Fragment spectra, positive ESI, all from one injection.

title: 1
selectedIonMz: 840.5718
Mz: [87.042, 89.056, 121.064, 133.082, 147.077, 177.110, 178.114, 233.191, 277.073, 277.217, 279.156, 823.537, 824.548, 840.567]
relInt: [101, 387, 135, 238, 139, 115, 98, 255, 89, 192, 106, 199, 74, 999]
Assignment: Ion formula probably C42H82NO15+. This scan alone may not settle the call. Elutes at 11.2 min.
Annotated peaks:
- 87.042 = C4H7O2+
- 277.217 = C18H29O2+
- 279.156 = C16H23O4+
- 823.537 = C42H79O15+ loss of NH3
- 840.567 = C42H82NO15+ (precursor)
Chance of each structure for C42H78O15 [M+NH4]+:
- CCCCCCCCc1ccc(OCCOCCOCCOCCOCCOCCOCCOCCOCCOCCOCCOCCOCCOCCO)cc1 (0.10)
- Triton X-100.14, CC(C)(C)CC(C)(C)c1ccc(OCCOCCOCCOCCOCCOCCOCCOCCOCCOCCOCCOCCOCCOCCO)cc1 (0.05)
- none of these (0.85)

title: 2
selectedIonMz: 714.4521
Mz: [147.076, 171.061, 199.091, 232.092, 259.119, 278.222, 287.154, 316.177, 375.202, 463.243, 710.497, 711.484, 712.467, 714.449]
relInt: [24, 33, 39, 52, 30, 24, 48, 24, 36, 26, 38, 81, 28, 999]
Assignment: Unassigned. Elutes at 11.2 min.

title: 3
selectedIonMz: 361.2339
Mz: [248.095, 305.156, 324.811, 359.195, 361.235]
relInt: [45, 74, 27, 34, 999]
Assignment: Ion formula probably C22H33O4+. This scan alone may not settle the call. Elutes at 11.2 min.

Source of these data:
Species: Citrus sinensis
MS platform: maXis 4G
Extract: ethanol (100%)
Material: leaf
Project: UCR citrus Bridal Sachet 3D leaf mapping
